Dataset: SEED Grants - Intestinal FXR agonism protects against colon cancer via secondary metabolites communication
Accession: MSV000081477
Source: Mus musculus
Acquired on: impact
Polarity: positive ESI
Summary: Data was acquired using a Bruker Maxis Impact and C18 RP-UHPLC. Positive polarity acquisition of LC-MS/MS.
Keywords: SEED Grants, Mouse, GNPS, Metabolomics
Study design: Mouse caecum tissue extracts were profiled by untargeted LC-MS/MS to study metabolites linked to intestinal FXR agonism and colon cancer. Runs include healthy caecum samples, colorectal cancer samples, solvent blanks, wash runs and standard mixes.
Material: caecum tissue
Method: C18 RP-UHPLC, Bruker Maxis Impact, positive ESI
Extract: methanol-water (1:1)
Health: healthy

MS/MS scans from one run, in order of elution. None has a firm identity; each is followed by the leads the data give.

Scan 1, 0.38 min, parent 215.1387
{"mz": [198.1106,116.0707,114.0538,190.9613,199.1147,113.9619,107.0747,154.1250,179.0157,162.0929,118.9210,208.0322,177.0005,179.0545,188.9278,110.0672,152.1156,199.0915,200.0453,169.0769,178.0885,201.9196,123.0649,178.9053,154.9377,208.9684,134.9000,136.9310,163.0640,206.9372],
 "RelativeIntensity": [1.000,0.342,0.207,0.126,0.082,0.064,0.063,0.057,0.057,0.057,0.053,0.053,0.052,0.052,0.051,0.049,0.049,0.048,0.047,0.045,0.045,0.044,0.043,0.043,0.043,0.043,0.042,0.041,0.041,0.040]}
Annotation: Composition C10H19N2O3+; not identified further. A better scan would help confirm this.

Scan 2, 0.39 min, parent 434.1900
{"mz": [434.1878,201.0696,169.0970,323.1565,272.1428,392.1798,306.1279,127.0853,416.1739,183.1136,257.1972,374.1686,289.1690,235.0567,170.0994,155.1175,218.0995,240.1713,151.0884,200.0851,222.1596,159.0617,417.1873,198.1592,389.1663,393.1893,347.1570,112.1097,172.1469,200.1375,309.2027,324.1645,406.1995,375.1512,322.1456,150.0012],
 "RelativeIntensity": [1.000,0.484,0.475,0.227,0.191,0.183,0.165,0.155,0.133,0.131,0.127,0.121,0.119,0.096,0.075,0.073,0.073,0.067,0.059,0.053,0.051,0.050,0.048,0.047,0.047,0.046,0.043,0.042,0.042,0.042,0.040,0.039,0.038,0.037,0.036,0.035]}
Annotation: Losses from the precursor: C2H2O to 392.1798, C2H4O2 to 374.1686. C17H32N5O4S2+; most likely C17H31N5O4S2 as [M+H]+. No structure assigned. A better scan would help confirm this. Estimated probability 0.80.

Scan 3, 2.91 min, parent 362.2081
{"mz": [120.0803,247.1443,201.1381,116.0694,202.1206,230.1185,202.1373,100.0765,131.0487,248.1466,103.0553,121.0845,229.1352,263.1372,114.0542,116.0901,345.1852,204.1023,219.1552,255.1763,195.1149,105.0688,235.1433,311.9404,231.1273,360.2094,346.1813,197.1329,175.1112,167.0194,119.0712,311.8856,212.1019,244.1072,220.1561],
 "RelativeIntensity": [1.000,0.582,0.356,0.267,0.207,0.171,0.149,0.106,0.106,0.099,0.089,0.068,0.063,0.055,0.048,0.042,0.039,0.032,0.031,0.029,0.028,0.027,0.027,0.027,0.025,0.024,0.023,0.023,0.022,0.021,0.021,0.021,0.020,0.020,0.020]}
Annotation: C19H28N3O4+; most likely C19H27N3O4 as [M+H]+. No structure assigned. A better scan would help confirm this. Estimated probability 0.71.
Candidates for C19H27N3O4 [M+H]+, with the chance of each: Val-Phe-Pro, CC(C)C(N)C(=O)NC(Cc1ccccc1)C(=O)N1CCCC1C(=O)O (0.25); Phe-Val-Pro, CC(C)C(NC(=O)C(N)Cc1ccccc1)C(=O)N1CCCC1C(=O)O (0.17); CCCC(N)C(=O)NC(Cc1ccccc1)C(=O)N1CCCC1C(=O)O (in silico) (0.03); other (0.55)

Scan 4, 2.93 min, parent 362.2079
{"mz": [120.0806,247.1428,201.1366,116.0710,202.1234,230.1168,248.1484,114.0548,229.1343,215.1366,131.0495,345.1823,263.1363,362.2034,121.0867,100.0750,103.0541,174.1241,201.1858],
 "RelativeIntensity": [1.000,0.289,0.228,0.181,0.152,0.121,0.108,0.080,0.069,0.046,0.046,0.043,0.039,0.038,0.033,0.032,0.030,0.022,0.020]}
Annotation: Tentatively Val-Phe-Pro, CC(C)C(N)C(=O)NC(Cc1ccccc1)C(=O)N1CCCC1C(=O)O or a related isomer (C19H27N3O4, [M+H]+). Class: Carboxylic acids and derivatives. Estimated probability 0.52.
Candidates for C19H27N3O4 [M+H]+, with the chance of each: Val-Phe-Pro, CC(C)C(N)C(=O)NC(Cc1ccccc1)C(=O)N1CCCC1C(=O)O (0.07); Phe-Val-Pro, CC(C)C(NC(=O)C(N)Cc1ccccc1)C(=O)N1CCCC1C(=O)O (0.05); other (0.88)

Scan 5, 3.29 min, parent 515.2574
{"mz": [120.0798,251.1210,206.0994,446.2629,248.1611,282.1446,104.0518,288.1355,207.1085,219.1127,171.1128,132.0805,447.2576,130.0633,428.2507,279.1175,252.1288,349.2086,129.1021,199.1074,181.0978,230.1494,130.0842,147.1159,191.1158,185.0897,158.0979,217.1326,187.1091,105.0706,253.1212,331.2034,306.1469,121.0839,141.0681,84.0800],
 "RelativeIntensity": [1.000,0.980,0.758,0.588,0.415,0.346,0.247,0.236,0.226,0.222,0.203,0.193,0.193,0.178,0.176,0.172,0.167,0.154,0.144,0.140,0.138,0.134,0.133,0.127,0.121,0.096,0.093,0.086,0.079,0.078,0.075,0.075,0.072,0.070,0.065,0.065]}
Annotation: Fragments with one fitting formula: 171.1128 C8H15N2O2+, 147.1159 C11H15+, 132.0805 C9H10N+, 129.1021 C6H13N2O+, 84.0800 C5H10N+.

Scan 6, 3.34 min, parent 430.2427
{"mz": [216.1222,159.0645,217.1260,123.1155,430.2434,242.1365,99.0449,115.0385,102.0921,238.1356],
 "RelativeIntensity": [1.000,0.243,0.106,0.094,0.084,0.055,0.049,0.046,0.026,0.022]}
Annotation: [M+H]+ of C21H35NO8; best candidate, uncertain: COC(=O)CCC(=O)OCCN1C(C)(C)CC(OC(=O)CCC(=O)OC)CC1(C)C. Class: Carboxylic acids and derivatives. A better scan would help confirm this. Estimated probability 0.63.
Candidates for C21H35NO8 [M+H]+, with the chance of each: COC(=O)CCC(=O)OCCN1C(C)(C)CC(OC(=O)CCC(=O)OC)CC1(C)C (0.63); other (0.37)

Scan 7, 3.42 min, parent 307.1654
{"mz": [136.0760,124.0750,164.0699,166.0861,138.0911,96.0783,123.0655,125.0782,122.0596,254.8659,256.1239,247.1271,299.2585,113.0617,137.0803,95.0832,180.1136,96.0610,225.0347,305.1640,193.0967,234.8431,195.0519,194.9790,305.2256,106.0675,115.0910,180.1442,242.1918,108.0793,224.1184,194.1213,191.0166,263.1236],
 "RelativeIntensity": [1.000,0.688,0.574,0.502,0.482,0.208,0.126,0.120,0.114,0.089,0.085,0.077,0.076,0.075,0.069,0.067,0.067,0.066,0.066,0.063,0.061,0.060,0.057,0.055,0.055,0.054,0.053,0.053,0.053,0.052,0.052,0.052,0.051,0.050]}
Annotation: Tentative composition C16H23N2O4+. A better scan would help confirm this. Estimated probability 0.84.

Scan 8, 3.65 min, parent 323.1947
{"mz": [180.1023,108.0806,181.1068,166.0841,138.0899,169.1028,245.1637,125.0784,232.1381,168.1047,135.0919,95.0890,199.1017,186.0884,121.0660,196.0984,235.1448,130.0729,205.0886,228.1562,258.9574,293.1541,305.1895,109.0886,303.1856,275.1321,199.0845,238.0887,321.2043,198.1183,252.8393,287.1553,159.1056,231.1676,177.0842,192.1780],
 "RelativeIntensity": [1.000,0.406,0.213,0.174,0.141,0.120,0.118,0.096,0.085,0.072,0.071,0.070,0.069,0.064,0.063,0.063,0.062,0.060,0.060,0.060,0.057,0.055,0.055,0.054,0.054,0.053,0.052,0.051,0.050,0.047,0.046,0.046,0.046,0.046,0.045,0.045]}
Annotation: C17H27N2O4+; most likely C17H26N2O4 as [M+H]+. No structure assigned. A better scan would help confirm this. Estimated probability 0.72.

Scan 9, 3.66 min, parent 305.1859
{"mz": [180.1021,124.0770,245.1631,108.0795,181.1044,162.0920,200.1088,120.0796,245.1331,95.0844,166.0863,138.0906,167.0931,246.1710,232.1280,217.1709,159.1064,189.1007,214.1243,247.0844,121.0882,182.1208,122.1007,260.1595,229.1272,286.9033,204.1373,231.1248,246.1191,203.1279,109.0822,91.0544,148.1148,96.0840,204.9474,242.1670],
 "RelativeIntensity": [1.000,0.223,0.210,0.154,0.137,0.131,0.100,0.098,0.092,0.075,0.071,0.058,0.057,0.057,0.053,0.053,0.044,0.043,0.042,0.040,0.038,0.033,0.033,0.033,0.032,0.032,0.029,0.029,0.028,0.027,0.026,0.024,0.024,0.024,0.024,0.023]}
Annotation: C17H25N2O3+; most likely C17H24N2O3 as [M+H]+. No structure assigned. A better scan would help confirm this. Estimated probability 0.75.

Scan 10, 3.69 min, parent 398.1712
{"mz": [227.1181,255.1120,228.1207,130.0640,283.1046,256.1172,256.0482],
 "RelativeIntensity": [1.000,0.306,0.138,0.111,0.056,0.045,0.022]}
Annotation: C21H24N3O5+; most likely C21H23N3O5 as [M+H]+. No structure assigned. Estimated probability 0.82.
Candidates for C21H23N3O5 [M+H]+, with the chance of each: O=C(Cc1c[nH]c2ccccc12)C(=O)N1CCCC1C(=O)N1CCCC1C(=O)O (in silico) (0.21); other (0.79)

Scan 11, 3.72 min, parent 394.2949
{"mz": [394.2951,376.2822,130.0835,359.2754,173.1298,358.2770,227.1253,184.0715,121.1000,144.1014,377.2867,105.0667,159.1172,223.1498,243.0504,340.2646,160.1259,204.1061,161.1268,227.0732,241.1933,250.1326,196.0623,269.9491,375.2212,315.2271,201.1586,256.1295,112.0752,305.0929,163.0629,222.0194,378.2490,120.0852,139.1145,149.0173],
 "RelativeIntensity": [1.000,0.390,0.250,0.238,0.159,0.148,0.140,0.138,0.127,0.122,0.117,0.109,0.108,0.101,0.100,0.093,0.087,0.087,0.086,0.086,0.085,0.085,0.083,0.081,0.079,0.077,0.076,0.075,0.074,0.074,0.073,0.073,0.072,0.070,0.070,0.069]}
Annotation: Fragments with one fitting formula: 144.1014 C7H14NO2+, 112.0752 C6H10NO+.

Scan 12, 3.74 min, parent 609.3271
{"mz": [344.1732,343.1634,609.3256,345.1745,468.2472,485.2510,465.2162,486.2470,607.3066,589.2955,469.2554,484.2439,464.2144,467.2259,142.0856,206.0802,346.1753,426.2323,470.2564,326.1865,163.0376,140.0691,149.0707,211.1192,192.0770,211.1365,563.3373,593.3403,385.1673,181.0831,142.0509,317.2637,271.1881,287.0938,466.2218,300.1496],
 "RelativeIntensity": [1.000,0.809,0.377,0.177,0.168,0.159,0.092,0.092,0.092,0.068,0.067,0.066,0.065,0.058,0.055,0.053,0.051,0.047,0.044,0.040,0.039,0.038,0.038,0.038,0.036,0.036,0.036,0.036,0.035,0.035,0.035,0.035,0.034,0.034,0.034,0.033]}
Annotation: C33H45N4O7+; most likely C33H44N4O7 as [M+H]+. No structure assigned. Class: Tetrapyrroles and derivatives. A better scan would help confirm this. Estimated probability 0.85.

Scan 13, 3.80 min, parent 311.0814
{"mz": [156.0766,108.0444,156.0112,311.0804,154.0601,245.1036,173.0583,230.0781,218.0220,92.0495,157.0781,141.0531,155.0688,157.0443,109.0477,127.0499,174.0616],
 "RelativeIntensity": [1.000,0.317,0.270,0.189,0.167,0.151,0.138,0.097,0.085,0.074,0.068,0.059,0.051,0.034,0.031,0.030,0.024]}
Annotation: [M+H]+ of C12H14N4O4S, probably Sulfadimethoxine, COc1cc(NS(=O)(=O)c2ccc(N)cc2)nc(OC)n1. Class: Benzene and substituted derivatives. Estimated probability 0.78.
Candidates for C12H14N4O4S [M+H]+, with the chance of each: Sulfadimethoxine, COc1cc(NS(=O)(=O)c2ccc(N)cc2)nc(OC)n1 (0.78); sulphamoprine, COc1cc(OC)nc(NS(=O)(=O)c2ccc(N)cc2)n1 (0.09); Sulfadoxine, COc1ncnc(NS(=O)(=O)c2ccc(N)cc2)c1OC (0.05); other (0.08)

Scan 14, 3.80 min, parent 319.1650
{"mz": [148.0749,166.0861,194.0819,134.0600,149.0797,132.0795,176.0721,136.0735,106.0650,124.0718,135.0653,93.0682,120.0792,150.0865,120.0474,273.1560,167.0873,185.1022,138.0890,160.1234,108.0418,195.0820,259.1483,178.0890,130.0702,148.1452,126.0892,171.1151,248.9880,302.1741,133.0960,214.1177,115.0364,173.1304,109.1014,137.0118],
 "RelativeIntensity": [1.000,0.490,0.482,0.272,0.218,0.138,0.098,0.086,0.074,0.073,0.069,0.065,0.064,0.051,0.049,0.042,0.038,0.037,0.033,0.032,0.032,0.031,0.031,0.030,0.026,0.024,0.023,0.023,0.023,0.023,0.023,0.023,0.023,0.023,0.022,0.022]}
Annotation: C17H23N2O4+; most likely C17H22N2O4 as [M+H]+. No structure assigned. A better scan would help confirm this. Estimated probability 0.75.

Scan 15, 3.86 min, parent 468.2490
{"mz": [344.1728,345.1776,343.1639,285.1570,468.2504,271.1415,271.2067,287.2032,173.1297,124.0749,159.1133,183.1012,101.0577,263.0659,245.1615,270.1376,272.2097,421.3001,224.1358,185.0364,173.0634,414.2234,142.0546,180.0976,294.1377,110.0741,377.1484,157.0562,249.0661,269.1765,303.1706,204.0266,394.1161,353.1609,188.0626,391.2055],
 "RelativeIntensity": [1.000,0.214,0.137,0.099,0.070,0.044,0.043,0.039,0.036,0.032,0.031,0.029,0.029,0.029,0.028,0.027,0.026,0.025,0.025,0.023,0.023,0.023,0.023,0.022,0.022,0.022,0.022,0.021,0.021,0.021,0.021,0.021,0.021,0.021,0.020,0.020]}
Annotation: Tentative composition C26H34N3O5+. Possibly formed in the source. Estimated probability 0.73.

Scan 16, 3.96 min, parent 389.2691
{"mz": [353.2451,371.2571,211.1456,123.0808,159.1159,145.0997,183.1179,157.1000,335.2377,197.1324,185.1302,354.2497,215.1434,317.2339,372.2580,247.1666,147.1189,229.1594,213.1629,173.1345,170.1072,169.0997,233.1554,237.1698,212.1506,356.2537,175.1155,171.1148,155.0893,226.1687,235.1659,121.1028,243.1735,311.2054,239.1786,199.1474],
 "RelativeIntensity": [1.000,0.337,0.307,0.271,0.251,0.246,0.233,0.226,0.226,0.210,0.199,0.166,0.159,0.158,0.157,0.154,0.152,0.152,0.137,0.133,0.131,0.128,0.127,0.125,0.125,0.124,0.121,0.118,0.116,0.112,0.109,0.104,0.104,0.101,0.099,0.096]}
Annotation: Losses from the precursor: 3 H2O to 335.2377. Composition C24H37O4+; not identified further.
